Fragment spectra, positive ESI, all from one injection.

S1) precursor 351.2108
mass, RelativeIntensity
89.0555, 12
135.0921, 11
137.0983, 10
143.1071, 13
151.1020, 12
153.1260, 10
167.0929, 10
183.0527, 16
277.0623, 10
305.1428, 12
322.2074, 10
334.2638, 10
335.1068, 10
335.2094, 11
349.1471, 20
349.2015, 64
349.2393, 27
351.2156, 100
Ion formula probably C18H32NaO5+. Another ion of the same compound would help confirm this. It comes off at 271 s.

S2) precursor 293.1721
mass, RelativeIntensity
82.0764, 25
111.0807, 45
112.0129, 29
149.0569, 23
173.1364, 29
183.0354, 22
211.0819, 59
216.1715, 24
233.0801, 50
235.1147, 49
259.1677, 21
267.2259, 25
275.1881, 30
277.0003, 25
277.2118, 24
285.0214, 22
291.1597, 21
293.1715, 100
Ion formula probably C17H25O4+. This scan alone may not settle the call. Much of the strong signal is not assigned to this ion. It comes off at 270 s.

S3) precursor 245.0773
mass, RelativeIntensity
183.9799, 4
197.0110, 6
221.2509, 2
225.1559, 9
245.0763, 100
Ion formula C12H14NaO4+; adduct and structure open. Another ion of the same compound would help confirm this. It comes off at 281 s.

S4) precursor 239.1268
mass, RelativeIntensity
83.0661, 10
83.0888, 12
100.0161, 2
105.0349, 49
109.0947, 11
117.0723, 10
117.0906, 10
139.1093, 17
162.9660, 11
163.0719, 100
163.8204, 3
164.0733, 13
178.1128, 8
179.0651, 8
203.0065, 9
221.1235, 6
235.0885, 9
Ion formula C13H19O4+; adduct and structure open. This scan alone may not settle the call. Much of the strong signal is not assigned to this ion. It comes off at 272 s.

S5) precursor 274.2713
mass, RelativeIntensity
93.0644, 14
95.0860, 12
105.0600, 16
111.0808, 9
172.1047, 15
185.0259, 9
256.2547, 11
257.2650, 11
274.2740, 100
Ion formula probably C16H36NO2+. This scan alone may not settle the call. It comes off at 284 s.

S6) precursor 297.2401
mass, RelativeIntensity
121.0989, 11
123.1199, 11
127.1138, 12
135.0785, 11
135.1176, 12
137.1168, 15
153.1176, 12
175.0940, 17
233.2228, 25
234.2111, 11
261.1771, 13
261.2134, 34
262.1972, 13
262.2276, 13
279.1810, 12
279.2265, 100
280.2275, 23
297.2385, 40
Ion formula C18H33O3+; adduct and structure open. This scan alone may not settle the call. Much of the strong signal is not assigned to this ion. It comes off at 295 s.

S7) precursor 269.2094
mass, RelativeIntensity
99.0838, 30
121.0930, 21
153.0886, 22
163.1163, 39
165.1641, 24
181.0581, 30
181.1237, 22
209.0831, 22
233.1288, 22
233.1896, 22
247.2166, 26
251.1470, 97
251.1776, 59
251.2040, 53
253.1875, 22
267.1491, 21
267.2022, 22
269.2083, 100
Ion formula probably C16H29O3+. This scan alone may not settle the call. Much of the strong signal is not assigned to this ion. It comes off at 276 s.

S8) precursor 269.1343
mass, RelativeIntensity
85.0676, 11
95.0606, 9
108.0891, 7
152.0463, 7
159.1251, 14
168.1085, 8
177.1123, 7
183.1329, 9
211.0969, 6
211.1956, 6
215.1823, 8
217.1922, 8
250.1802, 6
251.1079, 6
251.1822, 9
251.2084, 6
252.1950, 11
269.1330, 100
Ion formula C12H22NaO5+; adduct and structure open. Another ion of the same compound would help confirm this. It comes off at 286 s.

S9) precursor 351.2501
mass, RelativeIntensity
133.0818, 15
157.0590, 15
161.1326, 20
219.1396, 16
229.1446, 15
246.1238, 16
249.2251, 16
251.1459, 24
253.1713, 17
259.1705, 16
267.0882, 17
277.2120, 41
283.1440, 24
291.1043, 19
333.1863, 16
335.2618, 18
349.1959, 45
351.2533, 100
Ion formula probably C21H35O4+. This scan alone may not settle the call. It comes off at 296 s.

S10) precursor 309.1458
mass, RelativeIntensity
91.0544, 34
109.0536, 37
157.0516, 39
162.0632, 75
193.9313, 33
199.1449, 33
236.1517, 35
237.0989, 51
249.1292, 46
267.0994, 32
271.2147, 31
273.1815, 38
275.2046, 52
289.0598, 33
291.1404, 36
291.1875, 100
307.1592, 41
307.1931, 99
Mass differences fit C3H6 to 267.0994. Formula: undetermined. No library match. It comes off at 288 s.

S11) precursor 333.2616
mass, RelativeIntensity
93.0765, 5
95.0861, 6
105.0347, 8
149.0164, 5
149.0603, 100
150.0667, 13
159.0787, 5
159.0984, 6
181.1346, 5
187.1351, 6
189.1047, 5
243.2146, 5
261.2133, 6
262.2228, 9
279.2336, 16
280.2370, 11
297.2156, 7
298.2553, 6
Ion formula probably C18H37O5+. This spectrum alone may not be enough to confirm it. It comes off at 294 s.

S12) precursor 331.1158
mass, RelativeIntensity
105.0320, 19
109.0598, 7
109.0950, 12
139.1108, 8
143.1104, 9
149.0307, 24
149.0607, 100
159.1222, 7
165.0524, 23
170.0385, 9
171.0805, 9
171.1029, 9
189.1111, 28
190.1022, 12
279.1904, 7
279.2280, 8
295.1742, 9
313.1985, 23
Ion formula C18H19O6+; adduct and structure open. This scan alone may not settle the call. It comes off at 282 s.

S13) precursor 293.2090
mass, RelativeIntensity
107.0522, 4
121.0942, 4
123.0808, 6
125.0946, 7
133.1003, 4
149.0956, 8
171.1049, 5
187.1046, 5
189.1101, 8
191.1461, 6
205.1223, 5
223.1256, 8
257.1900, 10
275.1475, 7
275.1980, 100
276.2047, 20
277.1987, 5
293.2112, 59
C18H29O3+; most likely C18H28O3 as [M+H]+. No structure assigned. It comes off at 293 s.
Possible structures for C18H28O3 [M+H]+ (probability): FA 18:4+1O, CCC=CCC1C(=O)C=CC1CCCCCCCC(=O)O: 0.11; something else: 0.89
Peak assignments: 123.0808 = C8H11O+; 125.0946 = C8H13O+; 133.1003 = C10H13+; 149.0956 = C10H13O+; 205.1223 = C13H17O2+ (loss of C5H12O); 257.1900 = C18H25O+ (loss of 2 H2O); 275.1980 = C18H27O2+ (loss of H2O); 293.2112 = precursor

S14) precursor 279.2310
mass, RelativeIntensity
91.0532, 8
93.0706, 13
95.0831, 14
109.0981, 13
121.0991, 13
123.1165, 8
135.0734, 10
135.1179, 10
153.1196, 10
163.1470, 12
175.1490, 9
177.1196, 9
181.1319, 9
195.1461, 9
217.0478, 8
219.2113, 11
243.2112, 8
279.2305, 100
Ion formula probably C18H31O2+. It comes off at 291 s.

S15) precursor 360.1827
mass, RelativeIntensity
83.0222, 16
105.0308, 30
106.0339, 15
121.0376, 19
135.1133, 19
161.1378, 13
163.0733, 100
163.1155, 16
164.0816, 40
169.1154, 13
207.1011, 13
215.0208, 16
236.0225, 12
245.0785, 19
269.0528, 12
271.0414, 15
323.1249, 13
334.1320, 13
Ion formula probably C20H26NO5+. This scan alone may not settle the call. Much of the strong signal is not assigned to this ion. It comes off at 280 s.

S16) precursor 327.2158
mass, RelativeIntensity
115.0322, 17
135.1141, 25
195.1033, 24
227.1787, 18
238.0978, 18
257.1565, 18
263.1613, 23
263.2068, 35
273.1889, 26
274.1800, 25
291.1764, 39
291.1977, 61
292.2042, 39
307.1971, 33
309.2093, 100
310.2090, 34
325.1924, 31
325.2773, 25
Ion formula probably C18H31O5+. Much of the strong signal is not assigned to this ion. It comes off at 286 s.

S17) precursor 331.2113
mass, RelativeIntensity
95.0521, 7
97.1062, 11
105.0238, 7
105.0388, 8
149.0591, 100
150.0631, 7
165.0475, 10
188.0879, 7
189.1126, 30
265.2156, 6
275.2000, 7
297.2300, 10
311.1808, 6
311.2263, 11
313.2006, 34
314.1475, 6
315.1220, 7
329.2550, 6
C17H31O6+; most likely C17H30O6 as [M+H]+. No structure assigned. This scan alone may not settle the call. It comes off at 283 s.
Peak assignments: 149.0591 = C9H9O2+; 189.1126 = C9H17O4+; 313.2006 = C17H29O5+ (loss of H2O)

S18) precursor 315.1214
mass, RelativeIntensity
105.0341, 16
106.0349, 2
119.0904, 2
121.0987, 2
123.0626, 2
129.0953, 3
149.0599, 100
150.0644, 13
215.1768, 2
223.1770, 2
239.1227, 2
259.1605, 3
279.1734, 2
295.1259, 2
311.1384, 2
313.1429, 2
Likely Diethylene glycol dibenzoate, O=C(OCCOCCOC(=O)c1ccccc1)c1ccccc1 (C18H18O5, [M+H]+). This scan alone may not settle the call. It comes off at 279 s.
Possible structures for C18H18O5 [M+H]+ (probability): Diethylene glycol dibenzoate, O=C(OCCOCCOC(=O)c1ccccc1)c1ccccc1: 0.86; something else: 0.14
Peak assignments: 105.0341 = C7H5O+ benzoyl; 149.0599 = C9H9O2+ (*CCOC(=O)c1ccccc1)

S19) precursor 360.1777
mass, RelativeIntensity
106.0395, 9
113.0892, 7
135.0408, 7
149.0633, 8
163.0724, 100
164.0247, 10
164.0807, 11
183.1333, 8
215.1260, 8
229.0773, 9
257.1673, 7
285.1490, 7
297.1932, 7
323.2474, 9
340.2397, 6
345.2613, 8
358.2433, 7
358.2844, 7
Ion formula C20H26NO5+; adduct and structure open. This scan alone may not settle the call. Much of the strong signal is not assigned to this ion. It comes off at 271 s.

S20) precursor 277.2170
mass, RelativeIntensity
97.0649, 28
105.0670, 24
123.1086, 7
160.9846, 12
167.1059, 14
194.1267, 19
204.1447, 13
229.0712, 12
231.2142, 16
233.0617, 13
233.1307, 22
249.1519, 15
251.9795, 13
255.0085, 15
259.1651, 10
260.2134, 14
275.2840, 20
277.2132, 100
Ion formula probably C18H29O2+. This scan alone may not settle the call. It comes off at 280 s.

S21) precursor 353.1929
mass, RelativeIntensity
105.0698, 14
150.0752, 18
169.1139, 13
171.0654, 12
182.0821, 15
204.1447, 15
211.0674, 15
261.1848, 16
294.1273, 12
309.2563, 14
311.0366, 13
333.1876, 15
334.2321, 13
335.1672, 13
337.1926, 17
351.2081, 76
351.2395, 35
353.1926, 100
Ion formula C17H30NaO6+; adduct and structure open. Another ion of the same compound would help confirm this. Much of the strong signal is not assigned to this ion. It comes off at 283 s.

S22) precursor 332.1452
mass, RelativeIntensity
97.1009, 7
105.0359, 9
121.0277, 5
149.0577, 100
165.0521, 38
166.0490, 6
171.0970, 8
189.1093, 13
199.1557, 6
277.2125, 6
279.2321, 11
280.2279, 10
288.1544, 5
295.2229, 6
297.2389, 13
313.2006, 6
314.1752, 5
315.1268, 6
Ion formula probably C18H22NO5+. This scan alone may not settle the call. Much of the strong signal is not assigned to this ion. It comes off at 282 s.

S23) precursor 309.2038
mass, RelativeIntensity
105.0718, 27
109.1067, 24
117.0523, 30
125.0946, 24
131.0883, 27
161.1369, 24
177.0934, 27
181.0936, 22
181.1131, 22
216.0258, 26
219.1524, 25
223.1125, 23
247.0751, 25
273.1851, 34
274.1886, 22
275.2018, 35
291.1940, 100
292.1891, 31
Mass differences fit H2O to 291.1940, 2 H2O to 273.1851. Formula: undetermined. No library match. It comes off at 274 s.

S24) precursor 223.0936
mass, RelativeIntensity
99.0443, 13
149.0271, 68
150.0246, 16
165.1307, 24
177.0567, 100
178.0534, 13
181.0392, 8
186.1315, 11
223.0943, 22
Ion formula C12H15O4+; adduct and structure open. This scan alone may not settle the call. It comes off at 281 s.

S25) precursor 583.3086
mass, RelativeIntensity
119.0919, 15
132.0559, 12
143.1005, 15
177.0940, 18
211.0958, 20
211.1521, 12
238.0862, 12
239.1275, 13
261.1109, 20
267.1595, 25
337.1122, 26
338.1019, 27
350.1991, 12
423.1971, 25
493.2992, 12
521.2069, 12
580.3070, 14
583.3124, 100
Ion formula C28H48NaO11+; adduct and structure open. Another ion of the same compound would help confirm this. It comes off at 297 s.

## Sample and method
Sample origin: Homo sapiens
Instrument: maXis
Material: skin swab
Method: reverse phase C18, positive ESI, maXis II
Extract: 80% methanol
Treatment: decomposition of donor body outdoors
Clinical group: deceased
Project: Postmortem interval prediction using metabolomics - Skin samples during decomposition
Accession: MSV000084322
